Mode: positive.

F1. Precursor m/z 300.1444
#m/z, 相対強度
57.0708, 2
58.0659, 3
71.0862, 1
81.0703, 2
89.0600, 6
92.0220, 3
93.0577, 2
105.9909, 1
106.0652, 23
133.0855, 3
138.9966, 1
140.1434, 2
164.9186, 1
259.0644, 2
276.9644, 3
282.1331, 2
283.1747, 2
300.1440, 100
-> Formula candidates: C14H22NO6+ 0.76. The first would be C14H21NO6 as [M+H]+. Under C14H22NO6+: peaks explained: 140.1434 C9H18N+, 133.0855 C6H13O3+, 106.0652 C7H8N+, 89.0600 C4H9O2+, 81.0703 C6H9+, 71.0862 C5H11+, 58.0659 C3H8N+, 57.0708 C4H9+. Eluted at 6.7 min.

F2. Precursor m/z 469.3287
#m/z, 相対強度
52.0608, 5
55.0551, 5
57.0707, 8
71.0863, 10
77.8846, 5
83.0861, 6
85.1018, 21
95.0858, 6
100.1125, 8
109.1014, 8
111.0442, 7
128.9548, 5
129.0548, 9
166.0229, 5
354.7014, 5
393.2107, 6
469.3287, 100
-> Small ions: 129.0548 C6H9O3+, 111.0442 C6H7O2+, 109.1014 C8H13+, 100.1125 C6H14N+, 95.0858 C7H11+, 85.1018 C6H13+, 83.0861 C6H11+, 71.0863 C5H11+. Eluted at 6.7 min.

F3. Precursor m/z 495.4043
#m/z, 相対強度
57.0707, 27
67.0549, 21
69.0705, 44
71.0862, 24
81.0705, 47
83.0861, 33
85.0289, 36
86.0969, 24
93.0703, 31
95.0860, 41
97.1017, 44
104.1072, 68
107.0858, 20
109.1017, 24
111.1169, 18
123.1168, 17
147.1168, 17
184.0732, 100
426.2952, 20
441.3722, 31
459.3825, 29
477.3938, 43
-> Small ions: 147.1168 C11H15+, 123.1168 C9H15+, 111.1169 C8H15+, 109.1017 C8H13+, 107.0858 C8H11+, 104.1072 C5H14NO+, 97.1017 C7H13+, 95.0860 C7H11+, 93.0703 C7H9+, 86.0969 C5H12N+, 85.0289 C4H5O2+, 83.0861 C6H11+, 81.0705 C6H9+, 71.0862 C5H11+, 69.0705 C5H9+, 67.0549 C5H7+. Often a marker: 104.1072 (choline); isomers are possible. Eluted at 6.8 min.

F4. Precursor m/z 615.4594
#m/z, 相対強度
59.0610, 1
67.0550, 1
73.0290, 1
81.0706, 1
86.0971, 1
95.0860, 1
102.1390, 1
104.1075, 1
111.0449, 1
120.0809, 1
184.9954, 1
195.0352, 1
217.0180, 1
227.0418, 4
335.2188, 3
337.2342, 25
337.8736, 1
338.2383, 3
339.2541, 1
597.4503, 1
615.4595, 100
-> Tentative composition C36H64NaO6+. Eluted at 6.8 min.

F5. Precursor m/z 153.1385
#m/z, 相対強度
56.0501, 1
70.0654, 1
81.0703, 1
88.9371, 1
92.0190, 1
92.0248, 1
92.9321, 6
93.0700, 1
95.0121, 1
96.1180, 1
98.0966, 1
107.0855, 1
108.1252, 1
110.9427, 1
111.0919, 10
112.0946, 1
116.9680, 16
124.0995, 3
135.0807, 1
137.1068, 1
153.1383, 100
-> Ion formula C9H17N2+; adduct and structure open. Eluted at 6.8 min.

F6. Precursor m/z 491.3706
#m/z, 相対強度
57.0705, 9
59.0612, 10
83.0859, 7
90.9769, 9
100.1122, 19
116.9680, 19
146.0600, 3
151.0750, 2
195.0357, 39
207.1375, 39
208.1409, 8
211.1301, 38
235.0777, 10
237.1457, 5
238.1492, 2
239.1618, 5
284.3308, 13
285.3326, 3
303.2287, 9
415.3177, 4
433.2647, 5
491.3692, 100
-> Tentative composition C28H52NaO5+. Another ion of the same compound would help confirm this. Eluted at 6.8 min.

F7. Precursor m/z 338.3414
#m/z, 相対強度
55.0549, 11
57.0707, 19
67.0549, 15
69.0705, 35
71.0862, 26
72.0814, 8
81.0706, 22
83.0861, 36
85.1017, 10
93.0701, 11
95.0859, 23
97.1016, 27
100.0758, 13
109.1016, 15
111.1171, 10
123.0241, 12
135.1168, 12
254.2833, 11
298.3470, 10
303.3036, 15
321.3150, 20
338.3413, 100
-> A weak lead: FA 22:1 amide, C22H43NO, [M+H]+. Eluted at 6.8 min.
Annotated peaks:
338.3413 C22H44NO+ precursor
321.3150 C22H41O+
135.1168 C10H15+
111.1171 C8H15+
109.1016 C8H13+
100.0758 C5H10NO+
97.1016 C7H13+
95.0859 C7H11+
93.0701 C7H9+
85.1017 C6H13+
83.0861 C6H11+
81.0706 C6H9+
72.0814 C4H10N+
71.0862 C5H11+
69.0705 C5H9+
67.0549 C5H7+
57.0707 C4H9+
55.0549 C4H7+

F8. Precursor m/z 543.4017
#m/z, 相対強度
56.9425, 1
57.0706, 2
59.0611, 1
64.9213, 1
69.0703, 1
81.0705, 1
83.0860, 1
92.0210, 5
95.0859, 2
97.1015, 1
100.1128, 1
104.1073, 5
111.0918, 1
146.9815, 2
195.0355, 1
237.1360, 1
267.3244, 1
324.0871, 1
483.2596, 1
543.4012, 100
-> Tentative composition C32H56NaO5+. Another ion of the same compound would help confirm this. Eluted at 6.8 min.

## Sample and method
Species: Homo sapiens
Acquired on: Q-Exactive MS
Study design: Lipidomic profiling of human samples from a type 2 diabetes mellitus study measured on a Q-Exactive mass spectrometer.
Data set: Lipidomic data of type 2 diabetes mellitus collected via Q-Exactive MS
Keywords: metabolomics
